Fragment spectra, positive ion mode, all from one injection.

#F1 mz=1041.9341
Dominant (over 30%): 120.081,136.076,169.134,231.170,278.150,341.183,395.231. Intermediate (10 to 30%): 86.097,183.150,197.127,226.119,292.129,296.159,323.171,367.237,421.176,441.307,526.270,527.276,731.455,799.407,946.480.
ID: Low-mass fragments fit 169.134 C9H17N2O+, 120.081 C8H10N+, 86.097 C5H12N+. Elutes at 5.1 min.

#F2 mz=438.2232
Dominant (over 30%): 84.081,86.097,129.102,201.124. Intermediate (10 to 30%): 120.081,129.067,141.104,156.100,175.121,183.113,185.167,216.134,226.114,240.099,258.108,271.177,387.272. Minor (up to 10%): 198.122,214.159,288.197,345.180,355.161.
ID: Low-mass fragments fit 120.081 C8H10N+, 86.097 C5H12N+, 84.081 C5H10N+. Elutes at 3.8 min.

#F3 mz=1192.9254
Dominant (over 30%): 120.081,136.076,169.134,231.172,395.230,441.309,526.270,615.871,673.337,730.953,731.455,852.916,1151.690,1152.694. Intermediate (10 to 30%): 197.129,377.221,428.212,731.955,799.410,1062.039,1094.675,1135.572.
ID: Low-mass fragments fit 136.076 C8H10NO+, 120.081 C8H10N+. Elutes at 5.1 min.

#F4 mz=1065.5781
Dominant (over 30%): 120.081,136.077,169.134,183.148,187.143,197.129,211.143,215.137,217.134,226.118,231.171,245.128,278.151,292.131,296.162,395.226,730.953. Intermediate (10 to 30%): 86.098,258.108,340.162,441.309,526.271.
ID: Low-mass fragments fit 169.134 C9H17N2O+, 136.077 C8H10NO+, 120.081 C8H10N+. Elutes at 5.3 min.

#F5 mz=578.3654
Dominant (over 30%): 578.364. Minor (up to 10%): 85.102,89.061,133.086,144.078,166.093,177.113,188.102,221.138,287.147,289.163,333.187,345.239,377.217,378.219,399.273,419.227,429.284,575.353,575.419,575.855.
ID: Low-mass fragments fit 133.086 C6H13O3+, 85.102 C6H13+. Elutes at 7.7 min.

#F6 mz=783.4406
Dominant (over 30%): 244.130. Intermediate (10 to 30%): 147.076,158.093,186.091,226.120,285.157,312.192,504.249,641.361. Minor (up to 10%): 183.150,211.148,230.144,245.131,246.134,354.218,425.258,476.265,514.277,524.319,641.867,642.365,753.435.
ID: Low-mass fragments fit 158.093 C6H12N3O2+, 147.076 C5H11N2O3+. Elutes at 3.9 min.

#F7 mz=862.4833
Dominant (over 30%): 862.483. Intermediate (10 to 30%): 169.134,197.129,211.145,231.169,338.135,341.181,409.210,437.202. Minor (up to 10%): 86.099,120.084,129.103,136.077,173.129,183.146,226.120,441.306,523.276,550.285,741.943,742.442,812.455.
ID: Low-mass fragments fit 169.134 C9H17N2O+, 129.103 C6H13N2O+. Elutes at 5.1 min.

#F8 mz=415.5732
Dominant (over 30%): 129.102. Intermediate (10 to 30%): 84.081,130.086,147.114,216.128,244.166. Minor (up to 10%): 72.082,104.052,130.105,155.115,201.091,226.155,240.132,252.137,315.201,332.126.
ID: Low-mass fragments fit 130.086 C6H12NO2+, 84.081 C5H10N+. Elutes at 2.8 min.

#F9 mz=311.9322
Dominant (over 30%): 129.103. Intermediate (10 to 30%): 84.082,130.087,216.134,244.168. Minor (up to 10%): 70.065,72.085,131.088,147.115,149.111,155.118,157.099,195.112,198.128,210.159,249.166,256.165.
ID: Low-mass fragments fit 70.065 C4H8N+. Elutes at 2.8 min.

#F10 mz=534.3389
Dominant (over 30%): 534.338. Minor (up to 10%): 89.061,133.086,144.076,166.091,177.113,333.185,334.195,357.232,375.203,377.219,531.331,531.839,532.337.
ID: Low-mass fragments fit 144.076 C5H10N3O2+, 89.061 C4H9O2+. Elutes at 7.7 min.

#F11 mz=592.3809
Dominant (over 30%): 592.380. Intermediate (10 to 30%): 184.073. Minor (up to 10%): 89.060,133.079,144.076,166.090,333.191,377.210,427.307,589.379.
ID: Low-mass fragments fit 144.076 C5H10N3O2+, 89.060 C4H9O2+. Elutes at 8.3 min.

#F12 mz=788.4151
Dominant (over 30%): 788.415 [C33H58N9O13+ (precursor)]. Minor (up to 10%): 112.086,157.110,227.108,241.130,243.135,269.124,286.147,500.290,511.254,528.280,640.283 [C28H42N5O12+],657.320 [C27H45N8O11+],658.312,659.317,675.331 [C27H47N8O12+],676.329,737.343,771.388 [C33H55N8O13+ (loss of NH3)],772.391,786.348,786.427.
ID: Best ion formula, uncertain: C33H58N9O13+. Elutes at 3.3 min.

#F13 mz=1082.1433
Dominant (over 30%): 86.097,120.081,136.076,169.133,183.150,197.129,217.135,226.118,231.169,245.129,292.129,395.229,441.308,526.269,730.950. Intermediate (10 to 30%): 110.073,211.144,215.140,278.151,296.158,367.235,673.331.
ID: Low-mass fragments fit 136.076 C8H10NO+, 120.081 C8H10N+, 86.097 C5H12N+. Elutes at 5.4 min.

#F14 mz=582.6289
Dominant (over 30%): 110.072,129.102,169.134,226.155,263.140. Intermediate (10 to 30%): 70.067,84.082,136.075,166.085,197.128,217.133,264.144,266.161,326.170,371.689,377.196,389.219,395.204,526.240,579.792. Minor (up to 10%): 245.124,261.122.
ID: Low-mass fragments fit 169.134 C9H17N2O+. Elutes at 4.1 min.

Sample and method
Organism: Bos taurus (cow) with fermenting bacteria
Instrument: maXis
Method: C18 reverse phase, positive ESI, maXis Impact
Extract: ethanol-water (19:1)
Material: milk with yogurt culture
Brand: homemade (Horizon milk+Kroger yogurt)
Project: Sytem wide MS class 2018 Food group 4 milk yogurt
